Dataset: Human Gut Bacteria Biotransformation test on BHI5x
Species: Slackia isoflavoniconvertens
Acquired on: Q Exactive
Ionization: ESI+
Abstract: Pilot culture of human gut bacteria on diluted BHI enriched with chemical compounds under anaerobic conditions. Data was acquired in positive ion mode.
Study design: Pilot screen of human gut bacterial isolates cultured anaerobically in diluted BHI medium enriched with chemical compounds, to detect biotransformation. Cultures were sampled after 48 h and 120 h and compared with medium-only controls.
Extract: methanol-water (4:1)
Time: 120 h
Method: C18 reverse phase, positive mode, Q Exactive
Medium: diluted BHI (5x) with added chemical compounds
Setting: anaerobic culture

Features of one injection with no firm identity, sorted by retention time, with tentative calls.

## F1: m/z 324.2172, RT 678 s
# top (60-100%)
149.0235 [C8H5O3+]
# mid (5-25%)
57.0704 [C4H9+]	231.9000	241.8844	259.8946	283.2254
# low (0-5%)
208.2038
What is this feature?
Ion C18H30NO4+, likely [M+NH4]+ of C18H26O4; structure open. Likely class: Benzene and substituted derivatives.
Ranked candidates for C18H26O4 [M+NH4]+: CC(C)CCCOC(=O)c1ccccc1C(=O)OCC(C)C: 0.09; 1-O-hexyl 2-O-(2-methylpropyl) benzene-1,2-dicarboxylate, CCCCCCOC(=O)c1ccccc1C(=O)OCC(C)C: 0.05; not listed: 0.86

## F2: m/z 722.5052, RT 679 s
# top (60-100%)
89.0599 [C4H9O2+]
# high (25-60%)
71.0859 [C5H11+]	85.1014 [C6H13+]	133.0860 [C6H13O3+]
# mid (5-25%)
57.0705 [C4H9+]	87.0443 [C4H7O2+]	121.0649 [C8H9O+]	147.0803 [C10H11O+]	149.0967 [C10H13O+]	165.0932	177.1122 [C8H17O4+]	247.2063 [C17H27O+]	291.2310	322.0461
What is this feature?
[M+NH4]+ of C37H68O12; a weak lead is CCCCCCCCCc1ccc(OCCOCCOCCOCCOCCOCCOCCOCCOCCOCCOCCO)cc1 or something close to it. Likely class: Phenol ethers.
Ranked candidates for C37H68O12 [M+NH4]+: CCCCCCCCCc1ccc(OCCOCCOCCOCCOCCOCCOCCOCCOCCOCCOCCO)cc1: 0.37; CCCCCCC(C)(C)c1ccc(OCCOCCOCCOCCOCCOCCOCCOCCOCCOCCOCCO)cc1: 0.11; CCC(C)CCC(CC)c1ccc(OCCOCCOCCOCCOCCOCCOCCOCCOCCOCCOCCO)cc1: 0.06; not listed: 0.46

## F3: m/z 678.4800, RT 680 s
# top (60-100%)
89.0599 [C4H9O2+]	133.0860 [C6H13O3+]
# high (25-60%)
71.0859 [C5H11+]	87.0442 [C4H7O2+]
# mid (5-25%)
57.0705 [C4H9+]	85.1013 [C6H13+]	121.0649 [C8H9O+]	131.0709 [C6H11O3+]	147.0814 [C10H11O+]	165.0917 [C10H13O2+]	177.1130 [C8H17O4+]	247.2054 [C17H27O+]	291.2324 [C19H31O2+]
# low (0-5%)
335.2578 [C21H35O3+]
What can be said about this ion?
[M+NH4]+ of C35H64O11; a weak lead is CC(C)CCCCCCc1ccc(OCCOCCOCCOCCOCCOCCOCCOCCOCCOCCO)cc1 or something close to it.
Ranked candidates for C35H64O11 [M+NH4]+: CCCCCCCCCc1ccc(OCCOCCOCCOCCOCCOCCOCCOCCOCCOCCO)cc1: 0.29; CCCCCCC(C)(C)c1ccc(OCCOCCOCCOCCOCCOCCOCCOCCOCCOCCO)cc1: 0.14; CC(C)C(C)CC(C)(C)c1ccc(OCCOCCOCCOCCOCCOCCOCCOCCOCCOCCO)cc1: 0.06; CC(C)CCCCCCc1ccc(OCCOCCOCCOCCOCCOCCOCCOCCOCCOCCO)cc1: 0.03; not listed: 0.48

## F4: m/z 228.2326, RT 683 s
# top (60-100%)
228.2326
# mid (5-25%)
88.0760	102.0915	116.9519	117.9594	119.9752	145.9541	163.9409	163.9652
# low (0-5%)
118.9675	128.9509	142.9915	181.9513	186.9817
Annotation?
Composition C14H30NO+; not identified further.

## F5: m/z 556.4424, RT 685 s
# top (60-100%)
89.0599 [C4H9O2+]
# high (25-60%)
133.0861 [C6H13O3+]	371.2282 [C16H35O9+]
# mid (5-25%)
87.0442 [C4H7O2+]	177.1120 [C8H17O4+]
# low (0-5%)
60.0360	75.9834	164.0559	221.1385	237.8251	262.0575	283.1786	487.7549
Best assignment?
[M+NH4]+ of C28H58O9; probably Octaethylene glycol monododecyl ether, CCCCCCCCCCCCOCCOCCOCCOCCOCCOCCOCCOCCO or a near isomer.
Ranked candidates for C28H58O9 [M+NH4]+: Octaethylene glycol monododecyl ether, CCCCCCCCCCCCOCCOCCOCCOCCOCCOCCOCCOCCO: 0.74; not listed: 0.26

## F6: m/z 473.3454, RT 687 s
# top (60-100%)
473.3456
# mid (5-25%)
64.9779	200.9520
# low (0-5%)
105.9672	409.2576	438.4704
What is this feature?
Ion formula probably C24H50NaO7+. This ion alone may not settle the call.

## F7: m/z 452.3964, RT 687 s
# top (60-100%)
89.0599	239.1493 [C10H23O6+]
# high (25-60%)
133.0861
# mid (5-25%)
151.0972 [C6H15O4+]	177.1125	452.3929 [C24H54NO6+ (precursor)]
# low (0-5%)
59.0496	66.0722	74.0968	90.9766	195.1222 [C8H19O5+]	228.7697	274.1907
What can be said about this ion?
[M+NH4]+ of C24H50O6; probably CCCCCCCCCCCCCCOCCOCCOCCOCCOCCO or a near isomer.
Ranked candidates for C24H50O6 [M+NH4]+: CCCCCCCCCCCCCCOCCOCCOCCOCCOCCO: 0.74; not listed: 0.26

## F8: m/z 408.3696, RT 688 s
# top (60-100%)
195.1229 [C8H19O5+]
# high (25-60%)
89.0600	133.0862
# mid (5-25%)
177.1128
# low (0-5%)
69.9305	107.0702 [C4H11O3+]	133.9489	240.1517	257.2967	290.0782	324.9101	405.2097
Best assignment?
Ion C22H50NO5+, likely [M+NH4]+ of C22H46O5; structure open.
Ranked candidates for C22H46O5 [M+NH4]+: 2-[2-[2-(2-tetradecoxyethoxy)ethoxy]ethoxy]ethanol, CCCCCCCCCCCCCCOCCOCCOCCOCCO: 0.30; CCCCCCCCCCCCC(C)OCCOCCOCCOCCO (in silico): 0.03; not listed: 0.67
